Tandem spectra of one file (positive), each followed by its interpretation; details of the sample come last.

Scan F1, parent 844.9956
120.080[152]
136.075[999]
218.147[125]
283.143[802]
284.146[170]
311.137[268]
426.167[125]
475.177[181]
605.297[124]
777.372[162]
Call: Small ions: 120.080 C8H10N+. No formula scored well. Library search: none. Eluted at 3.2 min.

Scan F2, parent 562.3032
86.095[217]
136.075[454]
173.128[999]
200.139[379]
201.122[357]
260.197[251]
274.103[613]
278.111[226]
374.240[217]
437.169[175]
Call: No formula scored well. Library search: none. Eluted at 3.2 min.

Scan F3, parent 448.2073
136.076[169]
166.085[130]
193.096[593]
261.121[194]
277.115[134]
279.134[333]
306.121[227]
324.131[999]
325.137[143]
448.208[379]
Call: Small ions: 136.076 C8H10NO+. No formula scored well. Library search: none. Eluted at 3.3 min.

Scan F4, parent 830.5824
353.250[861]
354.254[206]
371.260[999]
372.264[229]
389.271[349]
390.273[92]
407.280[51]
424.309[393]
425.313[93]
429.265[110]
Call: Tentative composition C48H80NO10+. This ion alone may not settle the call. Eluted at 5.1 min.
Peaks:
- 371.260: C27H33N+•
- 389.271: C27H35NO+•
- 424.309: C32H40+•
- 429.265: C29H35NO2+•

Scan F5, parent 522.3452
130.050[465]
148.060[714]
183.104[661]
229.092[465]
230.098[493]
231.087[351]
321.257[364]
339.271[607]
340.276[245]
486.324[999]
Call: Losses from the precursor: 2 H2O to 486.324. Small ions: 130.050 C5H8NO3+. No formula scored well. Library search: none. Eluted at 5.3 min.

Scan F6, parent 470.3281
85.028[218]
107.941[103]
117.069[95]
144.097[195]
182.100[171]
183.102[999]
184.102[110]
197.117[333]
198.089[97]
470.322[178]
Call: Tentative composition C29H44NO4+. This scan alone may not settle the call. Eluted at 6.5 min.
Peaks:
- 85.028: C4H5O2+
- 117.069: C9H9+
- 183.102: C10H15O3+
- 197.117: C11H17O3+
- 470.322: C29H44NO4+ precursor

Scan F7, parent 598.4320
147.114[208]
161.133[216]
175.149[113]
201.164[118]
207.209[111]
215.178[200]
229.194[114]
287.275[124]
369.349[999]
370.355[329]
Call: Tentative composition C33H60NO8+. Likely class: Steroids and steroid derivatives. Eluted at 7.4 min.
Structure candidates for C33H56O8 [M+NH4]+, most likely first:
- CC(C)CCCC(C)C1CCC2C3C(O)C(O)=C4CC(OC5OC(CO)C(O)C(O)C5O)CCC4(C)C3CCC12C (7%)
- CC(C)CCCC(C)C1CCC2C3CCC4CC(OC5OC(C(=O)O)C(O)C(O)C5O)CCC4(C)C3CC(O)C12C (in silico) (6%)
- other (87%)
Peaks:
- 161.133: C12H17+
- 201.164: C15H21+
- 207.209: C15H27+
- 215.178: C16H23+
- 229.194: C17H25+
- 369.349: C27H45+

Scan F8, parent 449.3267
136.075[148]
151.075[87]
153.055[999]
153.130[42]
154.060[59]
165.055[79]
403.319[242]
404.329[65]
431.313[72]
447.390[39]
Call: Tentative composition C27H45O5+. Eluted at 7.7 min.

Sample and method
Organism or sample type: Mus musculus
MS platform: impact
Material: caecum tissue
Method: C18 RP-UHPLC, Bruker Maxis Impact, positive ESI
Extract: methanol-water (1:1)
Health: healthy
Dataset: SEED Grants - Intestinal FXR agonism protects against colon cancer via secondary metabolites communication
